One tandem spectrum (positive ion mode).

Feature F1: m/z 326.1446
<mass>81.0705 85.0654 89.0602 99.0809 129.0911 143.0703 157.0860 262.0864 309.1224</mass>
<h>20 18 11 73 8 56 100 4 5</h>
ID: Tentatively 2-[2,2-bis(carboxymethoxymethyl)butoxy]acetic acid, CCC(COCC(=O)O)(COCC(=O)O)COCC(=O)O or a related isomer (C12H20O9, [M+NH4]+). RT 4.1 min.
Structure candidates for C12H20O9 [M+NH4]+, most likely first: 2-[2,2-bis(carboxymethoxymethyl)butoxy]acetic acid, CCC(COCC(=O)O)(COCC(=O)O)COCC(=O)O, p=14%; 2,2-bis[(2-hydroxyacetyl)oxymethyl]butyl 2-hydroxyacetate, CCC(COC(=O)CO)(COC(=O)CO)COC(=O)CO, p=5%; not listed, p=81%

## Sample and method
Source given for the study: environmental samples
Acquired on: Q Exactive
Study design: Coastal seawater samples from Algoa Bay, South Africa, collected in 2019, were extracted and profiled by untargeted LC-MS/MS to characterise dissolved organic matter. Runs include DOM samples, Green and Salty sample groups, blanks and pooled QCs.
Preparation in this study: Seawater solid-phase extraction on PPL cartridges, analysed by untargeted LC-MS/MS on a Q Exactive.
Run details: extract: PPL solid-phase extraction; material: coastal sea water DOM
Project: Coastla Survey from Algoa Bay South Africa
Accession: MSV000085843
